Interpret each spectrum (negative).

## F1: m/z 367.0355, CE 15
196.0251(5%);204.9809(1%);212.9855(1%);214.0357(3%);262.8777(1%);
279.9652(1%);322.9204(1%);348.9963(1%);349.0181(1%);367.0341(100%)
Ion formula C12H15O11S-; adduct and structure open. A better scan would help confirm this.

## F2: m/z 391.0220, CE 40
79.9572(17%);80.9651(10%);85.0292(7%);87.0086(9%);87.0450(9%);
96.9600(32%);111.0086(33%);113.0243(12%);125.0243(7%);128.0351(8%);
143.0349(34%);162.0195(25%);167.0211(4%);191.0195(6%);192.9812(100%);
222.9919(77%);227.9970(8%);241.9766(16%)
Small ions: 128.0351 C5H6NO3-, 113.0243 C5H5O3-, 111.0086 C5H3O3-, 87.0450 C4H7O2-, 87.0086 C3H3O3-, 85.0292 C4H5O2-. Formula: undetermined. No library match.

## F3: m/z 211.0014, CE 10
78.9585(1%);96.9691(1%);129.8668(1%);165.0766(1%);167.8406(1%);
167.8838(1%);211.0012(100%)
Best ion formula, uncertain: C5H8O7P-.

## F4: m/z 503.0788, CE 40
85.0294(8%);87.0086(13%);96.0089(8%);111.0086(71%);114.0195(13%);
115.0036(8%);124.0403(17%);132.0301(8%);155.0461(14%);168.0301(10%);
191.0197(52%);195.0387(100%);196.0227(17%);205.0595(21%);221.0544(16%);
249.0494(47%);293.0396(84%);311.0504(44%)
Small ions: 115.0036 C4H3O4-, 114.0195 C4H4NO3-, 111.0086 C5H3O3-, 96.0089 C4H2NO2-, 87.0086 C3H3O3-, 85.0294 C4H5O2-. Formula: undetermined. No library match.

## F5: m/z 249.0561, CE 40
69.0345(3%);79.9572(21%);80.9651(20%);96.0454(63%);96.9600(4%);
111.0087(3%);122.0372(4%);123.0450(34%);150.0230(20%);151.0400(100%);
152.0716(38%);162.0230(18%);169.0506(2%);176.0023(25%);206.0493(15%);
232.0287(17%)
Best ion formula, uncertain: C8H13N2O5S-. The call may need more than this one scan.
Peaks: 232.0287 = C8H10NO5S- loss of NH3; 206.0493 = C7H12NO4S- loss of HNCO; 176.0023 = C5H6NO4S- loss of C3H7NO; 162.0230 = C5H8NO3S- loss of C3H5NO2; 152.0716 = C8H10NO2- loss of H3NO3S; 151.0400 = C8H7O3- loss of H6N2O2S; 150.0230 = C4H8NO3S- loss of C4H5NO2; 123.0450 = C7H7O2-; 96.9600 = HO4S-; 96.0454 = C5H6NO-; 80.9651 = HO3S-

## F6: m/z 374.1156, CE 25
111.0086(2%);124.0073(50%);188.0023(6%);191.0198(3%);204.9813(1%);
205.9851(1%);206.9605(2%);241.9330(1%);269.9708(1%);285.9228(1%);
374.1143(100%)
Tentatively NC(=O)c1ncn(C2OC(CSCCC(N)C(=O)O)C(O)C2O)c1N (C13H21N5O6S, [M-H]-). A better scan would help confirm this.
Peaks: 374.1143 = C13H20N5O6S- precursor; 124.0073 = C2H6NO3S-
Structure candidates for C13H21N5O6S [M-H]-, most likely first: NC(=O)c1ncn(C2OC(CSCCC(N)C(=O)O)C(O)C2O)c1N: 52%; other: 48%

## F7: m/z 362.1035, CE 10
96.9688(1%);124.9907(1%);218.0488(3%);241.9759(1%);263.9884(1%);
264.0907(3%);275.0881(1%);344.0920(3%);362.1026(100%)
Precursor loses H2O to 344.0920. Formula: undetermined. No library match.

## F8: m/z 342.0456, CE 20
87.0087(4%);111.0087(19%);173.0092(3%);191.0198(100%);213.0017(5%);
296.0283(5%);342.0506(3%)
Small ions: 111.0087 C5H3O3-. Ranked ion formulas (unconfirmed): C9H16N3O7S2- (score 0.12, explains 87%). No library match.

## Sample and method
Source given for the study: Homo sapiens
Dataset: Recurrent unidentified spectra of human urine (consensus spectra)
